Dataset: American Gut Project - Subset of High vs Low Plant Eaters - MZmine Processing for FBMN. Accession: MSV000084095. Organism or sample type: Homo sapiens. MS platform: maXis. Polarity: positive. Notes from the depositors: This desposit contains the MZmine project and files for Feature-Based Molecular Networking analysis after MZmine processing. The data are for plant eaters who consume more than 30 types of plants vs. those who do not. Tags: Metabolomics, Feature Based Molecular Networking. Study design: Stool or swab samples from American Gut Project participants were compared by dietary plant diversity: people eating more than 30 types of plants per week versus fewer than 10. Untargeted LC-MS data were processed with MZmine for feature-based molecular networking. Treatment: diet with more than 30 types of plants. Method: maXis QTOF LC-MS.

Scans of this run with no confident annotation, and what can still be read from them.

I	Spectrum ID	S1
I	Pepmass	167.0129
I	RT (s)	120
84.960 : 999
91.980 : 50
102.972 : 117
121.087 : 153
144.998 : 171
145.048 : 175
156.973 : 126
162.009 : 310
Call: Reads as inorganic or metal-containing ion. A better scan would help confirm this. Confidence 0.76.

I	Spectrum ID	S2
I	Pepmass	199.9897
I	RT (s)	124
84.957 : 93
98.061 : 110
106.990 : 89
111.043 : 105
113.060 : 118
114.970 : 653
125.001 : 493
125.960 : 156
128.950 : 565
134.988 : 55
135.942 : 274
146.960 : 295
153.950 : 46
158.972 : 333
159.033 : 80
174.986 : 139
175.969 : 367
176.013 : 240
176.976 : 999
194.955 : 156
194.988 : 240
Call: Reads as inorganic or metal-containing ion. Confidence 0.65.

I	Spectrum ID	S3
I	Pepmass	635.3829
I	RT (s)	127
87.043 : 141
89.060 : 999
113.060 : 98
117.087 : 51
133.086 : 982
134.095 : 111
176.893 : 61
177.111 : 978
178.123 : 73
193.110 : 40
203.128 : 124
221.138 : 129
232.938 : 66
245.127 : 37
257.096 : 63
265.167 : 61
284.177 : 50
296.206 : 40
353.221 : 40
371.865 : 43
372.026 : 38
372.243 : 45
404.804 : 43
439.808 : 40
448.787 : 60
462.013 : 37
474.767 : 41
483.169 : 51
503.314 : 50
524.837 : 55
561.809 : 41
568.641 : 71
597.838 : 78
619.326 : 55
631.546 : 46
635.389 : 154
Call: [M+H]+ of C28H58O15, probably HO-PEG14-OH, OCCOCCOCCOCCOCCOCCOCCOCCOCCOCCOCCOCCOCCOCCO. A better scan would help confirm this. Confidence 0.77.
Ranked candidates for C28H58O15 [M+H]+: HO-PEG14-OH, OCCOCCOCCOCCOCCOCCOCCOCCOCCOCCOCCOCCOCCOCCO, p=77%; not listed, p=23%
Peak formulas, by exact mass: 635.389: C28H59O15+ (precursor); 257.096: C19H13O+; 221.138: C10H21O5+ (piece *CCOCCOCCOCCOCCO); 203.128: C10H19O4+; 177.111: C8H17O4+ (piece *CCOCCOCCOCCO); 133.086: C6H13O3+ (piece *CCOCCOCCO); 89.060: C4H9O2+ (piece *CCOCCO); 87.043: C4H7O2+

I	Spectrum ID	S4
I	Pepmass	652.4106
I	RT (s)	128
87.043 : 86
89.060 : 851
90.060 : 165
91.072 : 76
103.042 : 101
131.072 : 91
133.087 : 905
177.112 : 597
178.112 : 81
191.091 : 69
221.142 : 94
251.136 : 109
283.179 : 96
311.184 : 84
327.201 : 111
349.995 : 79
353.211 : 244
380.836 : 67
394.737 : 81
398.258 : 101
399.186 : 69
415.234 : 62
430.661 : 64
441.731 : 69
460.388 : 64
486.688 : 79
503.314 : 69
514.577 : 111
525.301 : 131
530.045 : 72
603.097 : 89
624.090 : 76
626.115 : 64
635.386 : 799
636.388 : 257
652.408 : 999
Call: The ion is C28H62NO15+. A better scan would help confirm this.

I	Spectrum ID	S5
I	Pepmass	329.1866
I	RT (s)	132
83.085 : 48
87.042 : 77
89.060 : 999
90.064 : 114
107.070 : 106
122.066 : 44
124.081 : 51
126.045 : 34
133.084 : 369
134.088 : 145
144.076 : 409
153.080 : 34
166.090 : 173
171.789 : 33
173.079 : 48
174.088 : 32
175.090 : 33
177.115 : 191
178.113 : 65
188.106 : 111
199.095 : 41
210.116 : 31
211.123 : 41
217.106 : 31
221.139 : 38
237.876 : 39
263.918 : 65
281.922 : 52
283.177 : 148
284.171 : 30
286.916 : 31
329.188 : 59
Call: Low-mass fragments fit 107.070 C4H11O3+, 89.060 C4H9O2+.

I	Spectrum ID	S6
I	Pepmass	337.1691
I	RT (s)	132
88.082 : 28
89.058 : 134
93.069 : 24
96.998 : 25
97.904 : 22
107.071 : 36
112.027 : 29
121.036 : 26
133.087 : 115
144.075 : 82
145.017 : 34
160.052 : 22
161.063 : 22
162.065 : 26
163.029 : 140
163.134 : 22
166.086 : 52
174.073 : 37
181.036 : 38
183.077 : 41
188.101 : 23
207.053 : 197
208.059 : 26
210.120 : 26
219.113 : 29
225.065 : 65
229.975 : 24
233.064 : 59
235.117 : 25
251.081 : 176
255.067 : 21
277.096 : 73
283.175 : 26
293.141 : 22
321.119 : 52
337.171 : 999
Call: Low-mass fragments fit 166.086 C9H12NO2+, 144.075 C5H10N3O2+, 93.069 C7H9+.

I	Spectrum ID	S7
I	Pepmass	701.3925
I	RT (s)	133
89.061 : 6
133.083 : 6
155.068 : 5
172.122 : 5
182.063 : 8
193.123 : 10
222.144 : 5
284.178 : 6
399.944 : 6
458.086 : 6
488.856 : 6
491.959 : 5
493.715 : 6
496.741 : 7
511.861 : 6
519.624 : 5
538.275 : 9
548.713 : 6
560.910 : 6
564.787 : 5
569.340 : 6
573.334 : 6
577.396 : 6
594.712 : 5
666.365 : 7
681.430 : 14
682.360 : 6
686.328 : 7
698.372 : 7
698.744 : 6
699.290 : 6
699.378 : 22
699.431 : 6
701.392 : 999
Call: The ion is C30H62NaO16+. Another ion of the same compound would help confirm this.

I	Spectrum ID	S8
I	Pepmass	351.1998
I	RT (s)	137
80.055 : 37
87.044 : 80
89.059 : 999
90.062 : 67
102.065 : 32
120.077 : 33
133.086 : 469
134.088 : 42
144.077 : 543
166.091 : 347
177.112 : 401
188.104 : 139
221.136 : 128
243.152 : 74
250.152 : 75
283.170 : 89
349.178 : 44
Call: Ion formula probably C16H31O8+. A better scan would help confirm this. Confidence 0.72.
Peak formulas, by exact mass: 177.112: C8H17O4+; 133.086: C6H13O3+; 89.059: C4H9O2+; 87.044: C4H7O2+

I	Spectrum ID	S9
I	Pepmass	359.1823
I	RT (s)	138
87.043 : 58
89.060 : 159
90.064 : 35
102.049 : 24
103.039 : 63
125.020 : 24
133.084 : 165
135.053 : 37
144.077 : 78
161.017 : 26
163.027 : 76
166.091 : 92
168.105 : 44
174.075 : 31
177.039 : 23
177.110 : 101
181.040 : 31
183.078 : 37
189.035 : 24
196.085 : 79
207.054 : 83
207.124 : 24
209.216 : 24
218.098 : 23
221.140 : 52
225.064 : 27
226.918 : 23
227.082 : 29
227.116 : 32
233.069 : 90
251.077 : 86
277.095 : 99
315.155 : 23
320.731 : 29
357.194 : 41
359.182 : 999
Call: Low-mass fragments fit 103.039 C4H7O3+, 87.043 C4H7O2+.

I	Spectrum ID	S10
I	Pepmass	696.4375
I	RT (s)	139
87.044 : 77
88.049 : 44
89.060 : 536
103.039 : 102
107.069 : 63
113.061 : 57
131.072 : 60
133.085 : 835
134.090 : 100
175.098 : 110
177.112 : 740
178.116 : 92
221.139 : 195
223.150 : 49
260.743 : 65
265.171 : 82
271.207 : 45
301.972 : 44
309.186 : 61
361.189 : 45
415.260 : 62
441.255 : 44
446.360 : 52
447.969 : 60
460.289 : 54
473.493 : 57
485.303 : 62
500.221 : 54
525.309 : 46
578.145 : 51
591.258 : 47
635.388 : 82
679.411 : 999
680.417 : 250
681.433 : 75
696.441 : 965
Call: Precursor loses NH3 to 679.411. Low-mass fragments fit 103.039 C4H7O3+, 89.060 C4H9O2+, 87.044 C4H7O2+. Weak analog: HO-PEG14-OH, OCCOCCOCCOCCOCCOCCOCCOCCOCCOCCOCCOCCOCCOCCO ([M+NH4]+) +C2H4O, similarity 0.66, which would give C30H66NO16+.

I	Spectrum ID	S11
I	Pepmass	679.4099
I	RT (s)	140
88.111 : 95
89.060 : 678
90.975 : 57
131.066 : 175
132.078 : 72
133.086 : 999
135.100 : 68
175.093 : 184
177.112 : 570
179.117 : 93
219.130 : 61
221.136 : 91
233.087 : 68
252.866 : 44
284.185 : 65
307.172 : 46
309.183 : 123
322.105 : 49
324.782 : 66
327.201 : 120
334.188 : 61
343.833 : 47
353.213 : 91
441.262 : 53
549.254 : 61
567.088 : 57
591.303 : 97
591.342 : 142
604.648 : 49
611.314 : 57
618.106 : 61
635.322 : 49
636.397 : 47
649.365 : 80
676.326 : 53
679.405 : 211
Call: [M+H]+ of C30H62O16, probably HO-PEG15-OH, OCCOCCOCCOCCOCCOCCOCCOCCOCCOCCOCCOCCOCCOCCOCCO. Class: Organooxygen compounds. Confidence 0.82.
Ranked candidates for C30H62O16 [M+H]+: HO-PEG15-OH, OCCOCCOCCOCCOCCOCCOCCOCCOCCOCCOCCOCCOCCOCCOCCO, p=82%; not listed, p=18%
Peak formulas, by exact mass: 679.405: C30H63O16+ (precursor); 649.365: C28H57O16+ (C2H6 lost); 327.201: C14H31O8+ (piece *OCCOCCOCCOCCOCCOCCOCCO); 309.183: C21H25O2+; 221.136: C10H21O5+ (piece *CCOCCOCCOCCOCCO); 177.112: C8H17O4+ (piece *CCOCCOCCOCCO); 133.086: C6H13O3+ (piece *CCOCCOCCO); 89.060: C4H9O2+ (piece *CCOCCO)

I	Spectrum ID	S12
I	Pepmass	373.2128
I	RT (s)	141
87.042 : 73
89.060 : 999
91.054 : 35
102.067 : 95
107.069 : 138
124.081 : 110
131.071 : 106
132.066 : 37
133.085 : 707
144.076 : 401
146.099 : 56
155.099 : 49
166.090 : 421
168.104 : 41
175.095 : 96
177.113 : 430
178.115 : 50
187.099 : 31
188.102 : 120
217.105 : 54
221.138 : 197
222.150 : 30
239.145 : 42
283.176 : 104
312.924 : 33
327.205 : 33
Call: Probably not a sample metabolite as such: magnesium adduct ion, MgC11H33N4O8+. Confidence 0.58.

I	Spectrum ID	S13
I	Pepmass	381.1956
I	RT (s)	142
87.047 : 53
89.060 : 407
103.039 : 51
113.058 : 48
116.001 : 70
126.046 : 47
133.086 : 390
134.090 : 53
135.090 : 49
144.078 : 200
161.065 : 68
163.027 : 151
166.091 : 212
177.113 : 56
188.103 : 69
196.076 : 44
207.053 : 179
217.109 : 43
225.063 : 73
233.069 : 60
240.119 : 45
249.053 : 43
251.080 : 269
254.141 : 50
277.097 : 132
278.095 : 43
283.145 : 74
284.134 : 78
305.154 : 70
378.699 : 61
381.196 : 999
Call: Low-mass fragments fit 103.039 C4H7O3+, 89.060 C4H9O2+.

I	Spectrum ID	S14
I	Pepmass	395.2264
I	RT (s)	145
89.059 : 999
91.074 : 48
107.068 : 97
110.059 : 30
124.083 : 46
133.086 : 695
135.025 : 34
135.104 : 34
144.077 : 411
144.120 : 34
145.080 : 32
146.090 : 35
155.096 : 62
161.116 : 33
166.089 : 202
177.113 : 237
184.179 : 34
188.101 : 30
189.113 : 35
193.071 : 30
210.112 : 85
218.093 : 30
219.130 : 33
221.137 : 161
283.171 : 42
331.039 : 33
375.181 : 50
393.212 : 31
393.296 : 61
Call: Ion formula probably C18H35O9+. A better scan would help confirm this. Confidence 0.64.
Peak formulas, by exact mass: 221.137: C10H21O5+; 133.086: C6H13O3+; 89.059: C4H9O2+

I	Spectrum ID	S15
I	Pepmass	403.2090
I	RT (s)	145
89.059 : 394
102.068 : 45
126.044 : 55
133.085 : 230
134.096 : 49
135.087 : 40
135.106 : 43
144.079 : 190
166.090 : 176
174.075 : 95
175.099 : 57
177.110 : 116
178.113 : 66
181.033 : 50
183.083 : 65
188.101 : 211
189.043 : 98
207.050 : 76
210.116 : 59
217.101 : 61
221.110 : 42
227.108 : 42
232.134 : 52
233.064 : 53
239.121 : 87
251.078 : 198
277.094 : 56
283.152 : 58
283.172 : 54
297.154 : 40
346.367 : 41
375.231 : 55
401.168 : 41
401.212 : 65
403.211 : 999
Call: Low-mass fragments fit 134.096 C9H12N+, 89.059 C4H9O2+.

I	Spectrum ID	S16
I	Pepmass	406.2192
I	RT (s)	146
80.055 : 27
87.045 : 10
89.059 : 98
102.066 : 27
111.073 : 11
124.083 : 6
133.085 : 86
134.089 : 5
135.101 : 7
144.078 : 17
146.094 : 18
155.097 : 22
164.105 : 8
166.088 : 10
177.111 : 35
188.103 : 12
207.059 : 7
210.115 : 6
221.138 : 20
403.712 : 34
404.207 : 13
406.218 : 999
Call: Low-mass fragments fit 135.101 C6H15O3+, 89.059 C4H9O2+.
